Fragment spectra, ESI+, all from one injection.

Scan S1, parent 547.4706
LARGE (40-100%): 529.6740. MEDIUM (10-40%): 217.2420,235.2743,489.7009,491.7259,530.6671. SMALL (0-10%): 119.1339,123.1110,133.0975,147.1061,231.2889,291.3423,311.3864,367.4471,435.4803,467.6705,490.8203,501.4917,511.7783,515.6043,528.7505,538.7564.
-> The ion is C35H63O4+. This scan alone may not settle the call. Much of the strong signal is not assigned to this ion. Observed at 43.6 min.

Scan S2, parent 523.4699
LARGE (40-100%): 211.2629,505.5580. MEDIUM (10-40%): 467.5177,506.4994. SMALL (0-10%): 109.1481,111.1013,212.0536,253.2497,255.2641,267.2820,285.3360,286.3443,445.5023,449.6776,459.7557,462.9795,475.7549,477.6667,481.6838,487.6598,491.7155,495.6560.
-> The ion is C33H63O4+. This scan alone may not settle the call. Observed at 43.7 min.

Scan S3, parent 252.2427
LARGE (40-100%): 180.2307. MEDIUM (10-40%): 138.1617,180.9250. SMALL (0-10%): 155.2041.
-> The ion is C15H30N3+. This scan alone may not settle the call. Much of the strong signal is not assigned to this ion. Observed at 43.7 min.

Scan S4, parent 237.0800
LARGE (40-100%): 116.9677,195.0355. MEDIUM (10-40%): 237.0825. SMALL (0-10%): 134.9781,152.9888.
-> Likely calcium adduct ion: CaC8H21O3S+. Observed at 43.7 min.

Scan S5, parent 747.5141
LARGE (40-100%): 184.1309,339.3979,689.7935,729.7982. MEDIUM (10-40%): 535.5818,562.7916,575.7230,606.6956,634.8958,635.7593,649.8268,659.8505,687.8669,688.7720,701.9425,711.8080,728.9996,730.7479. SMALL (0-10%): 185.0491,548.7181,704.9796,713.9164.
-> Ion formula probably C40H76O10P+. This ion alone may not settle the call. Much of the strong signal is not assigned to this ion. Observed at 43.8 min.

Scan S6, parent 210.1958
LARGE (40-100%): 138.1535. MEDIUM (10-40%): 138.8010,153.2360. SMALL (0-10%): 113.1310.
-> The ion is C12H24N3+. This scan alone may not settle the call. Much of the strong signal is not assigned to this ion. Observed at 43.8 min.

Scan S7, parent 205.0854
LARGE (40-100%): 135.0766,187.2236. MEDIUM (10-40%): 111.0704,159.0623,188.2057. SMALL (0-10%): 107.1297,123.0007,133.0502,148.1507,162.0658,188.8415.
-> Ion formula probably C12H13O3+. This scan alone may not settle the call. Much of the strong signal is not assigned to this ion. Observed at 43.9 min.

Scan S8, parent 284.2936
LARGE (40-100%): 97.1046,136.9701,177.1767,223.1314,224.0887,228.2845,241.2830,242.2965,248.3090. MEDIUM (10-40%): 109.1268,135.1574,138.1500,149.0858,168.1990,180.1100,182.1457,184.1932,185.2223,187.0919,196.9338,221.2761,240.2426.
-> The ion is C18H38NO+. Much of the strong signal is not assigned to this ion. Observed at 44.0 min.

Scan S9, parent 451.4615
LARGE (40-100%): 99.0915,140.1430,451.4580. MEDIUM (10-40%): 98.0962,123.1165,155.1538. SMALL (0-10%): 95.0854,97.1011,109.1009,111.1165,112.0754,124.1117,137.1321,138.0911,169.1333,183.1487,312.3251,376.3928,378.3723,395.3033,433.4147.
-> Ion formula probably C29H59N2O+. Observed at 44.1 min.
Structure candidates for C29H58N2O [M+H]+, most likely first: CCCCCCCCCCCCCCCCCCCC(=O)NC1CC(C)(C)NC(C)(C)C1 (in silico): 16%; other: 84%
Annotated peaks: 451.4580: C29H59N2O+ (precursor); 378.3723: C25H48NO+ (C4H11N lost); 312.3251: C20H42NO+; 169.1333: C9H17N2O+; 155.1538: C9H19N2+; 140.1430: C9H18N+; 123.1165: C9H15+; 112.0754: C6H10NO+; 109.1009: C8H13+; 99.0915: C5H11N2+; 98.0962: C6H12N+; 95.0854: C7H11+

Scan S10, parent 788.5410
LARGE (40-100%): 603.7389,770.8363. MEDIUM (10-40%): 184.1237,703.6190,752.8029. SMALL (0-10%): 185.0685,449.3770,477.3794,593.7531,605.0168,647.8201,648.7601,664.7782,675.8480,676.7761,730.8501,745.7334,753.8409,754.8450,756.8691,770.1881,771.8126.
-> Ion formula probably C42H79NO10P+. Much of the strong signal is not assigned to this ion. Observed at 44.1 min.

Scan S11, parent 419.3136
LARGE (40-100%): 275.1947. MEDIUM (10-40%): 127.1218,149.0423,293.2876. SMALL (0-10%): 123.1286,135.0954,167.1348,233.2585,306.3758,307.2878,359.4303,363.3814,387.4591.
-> The ion is C26H43O4+. This scan alone may not settle the call. Much of the strong signal is not assigned to this ion. Observed at 44.2 min.

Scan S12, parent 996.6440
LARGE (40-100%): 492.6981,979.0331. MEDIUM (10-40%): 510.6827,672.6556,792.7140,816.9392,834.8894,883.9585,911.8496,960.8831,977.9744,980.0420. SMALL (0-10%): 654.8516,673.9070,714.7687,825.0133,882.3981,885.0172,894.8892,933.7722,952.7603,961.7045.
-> Ion formula probably C50H94NO18+. This ion alone may not settle the call. Much of the strong signal is not assigned to this ion. Observed at 44.3 min.

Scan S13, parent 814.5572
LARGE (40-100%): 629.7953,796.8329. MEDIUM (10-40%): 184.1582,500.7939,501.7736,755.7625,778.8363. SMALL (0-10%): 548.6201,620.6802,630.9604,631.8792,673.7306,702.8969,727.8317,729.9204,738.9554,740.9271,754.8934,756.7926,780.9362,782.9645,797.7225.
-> Ion formula probably C44H81NO10P+. This ion alone may not settle the call. Much of the strong signal is not assigned to this ion. Observed at 44.4 min.

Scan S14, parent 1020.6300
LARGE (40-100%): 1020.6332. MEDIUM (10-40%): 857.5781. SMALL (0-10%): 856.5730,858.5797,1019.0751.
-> Ion formula probably C50H93NNaO18+. The selected precursor is its M+2 isotope peak. Observed at 44.5 min.

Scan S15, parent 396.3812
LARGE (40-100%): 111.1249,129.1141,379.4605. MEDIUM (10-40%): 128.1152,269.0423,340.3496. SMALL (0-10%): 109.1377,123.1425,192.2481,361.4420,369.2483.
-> Ion formula probably C25H50NO2+. This scan alone may not settle the call. Much of the strong signal is not assigned to this ion. Observed at 44.6 min.

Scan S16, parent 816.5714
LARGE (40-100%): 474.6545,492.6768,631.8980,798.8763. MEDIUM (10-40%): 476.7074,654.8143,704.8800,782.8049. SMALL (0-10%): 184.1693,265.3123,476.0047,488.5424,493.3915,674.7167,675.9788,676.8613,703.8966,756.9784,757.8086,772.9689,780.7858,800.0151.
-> Ion formula probably C44H83NO10P+. This scan alone may not settle the call. Much of the strong signal is not assigned to this ion. Observed at 44.7 min.

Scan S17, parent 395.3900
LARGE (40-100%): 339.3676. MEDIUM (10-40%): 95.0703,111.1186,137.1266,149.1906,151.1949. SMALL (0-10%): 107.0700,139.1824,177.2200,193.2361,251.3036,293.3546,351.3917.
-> The ion is C26H51O2+. This scan alone may not settle the call. Much of the strong signal is not assigned to this ion. Observed at 44.7 min.

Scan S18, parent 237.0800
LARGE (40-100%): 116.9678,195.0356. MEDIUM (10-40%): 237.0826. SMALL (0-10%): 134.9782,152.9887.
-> Likely calcium adduct ion: CaC8H21O3S+. Observed at 44.7 min.

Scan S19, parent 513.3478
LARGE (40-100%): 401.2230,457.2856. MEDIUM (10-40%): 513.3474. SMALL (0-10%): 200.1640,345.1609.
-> Ion formula probably C32H50O3P+. Observed at 44.8 min.
Structure candidates for C32H49O3P [M+H]+, most likely first: CC(C)COp1oc2c(C(C)(C)C)cc(C(C)(C)C)cc2c2cc(C(C)(C)C)cc(C(C)(C)C)c2o1: 12%; CCCCOp1oc2c(C(C)(C)C)cc(C(C)(C)C)cc2c2cc(C(C)(C)C)cc(C(C)(C)C)c2o1 (in silico): 8%; CC(C)COp1oc2c(CC(C)C)cc(CC(C)C)cc2c2cc(CC(C)C)cc(CC(C)C)c2o1: 4%; other: 76%
Annotated peaks: 513.3474: C32H50O3P+ (precursor); 457.2856: C28H42O3P+ (C4H8 lost); 401.2230: C24H34O3P+; 345.1609: C20H26O3P+

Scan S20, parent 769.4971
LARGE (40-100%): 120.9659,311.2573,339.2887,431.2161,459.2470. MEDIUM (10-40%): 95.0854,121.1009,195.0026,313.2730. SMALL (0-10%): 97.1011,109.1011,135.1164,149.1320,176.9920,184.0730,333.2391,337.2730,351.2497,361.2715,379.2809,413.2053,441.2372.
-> Ion formula probably C40H75NaO10P+. Class: Glycerophospholipids. Observed at 44.9 min.
Annotated peaks: 339.2887: C21H39O3+; 333.2391: C19H34NaO3+; 313.2730: C19H37O3+; 311.2573: C19H35O3+; 195.0026: C3H9NaO6P+; 176.9920: C3H7NaO5P+; 149.1320: C11H17+; 135.1164: C10H15+; 121.1009: C9H13+; 109.1011: C8H13+; 97.1011: C7H13+; 95.0854: C7H11+

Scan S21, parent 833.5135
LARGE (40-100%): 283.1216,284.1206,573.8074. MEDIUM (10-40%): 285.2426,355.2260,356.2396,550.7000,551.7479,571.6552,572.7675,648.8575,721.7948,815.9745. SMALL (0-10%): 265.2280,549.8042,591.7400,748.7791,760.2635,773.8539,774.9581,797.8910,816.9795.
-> Ion formula probably C43H78O13P+. Much of the strong signal is not assigned to this ion. Observed at 44.9 min.

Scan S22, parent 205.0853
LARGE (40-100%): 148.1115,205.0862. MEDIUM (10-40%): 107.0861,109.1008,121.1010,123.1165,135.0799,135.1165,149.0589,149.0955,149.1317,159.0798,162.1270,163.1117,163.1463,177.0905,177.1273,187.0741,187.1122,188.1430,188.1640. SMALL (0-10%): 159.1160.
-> Ion formula probably C12H13O3+. This scan alone may not settle the call. Observed at 44.9 min.

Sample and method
Organism or sample type: Homo sapiens
Acquired on: LTQ Orbitrap Velos
Preparation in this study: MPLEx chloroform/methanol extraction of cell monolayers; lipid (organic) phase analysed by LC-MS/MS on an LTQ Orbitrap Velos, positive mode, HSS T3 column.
Sample: method: lipidomics LC-MS/MS positive mode, HSS T3 column, LTQ Orbitrap Velos; treatment: mock infection; time: 0 h; material: primary human airway epithelial cells
Project: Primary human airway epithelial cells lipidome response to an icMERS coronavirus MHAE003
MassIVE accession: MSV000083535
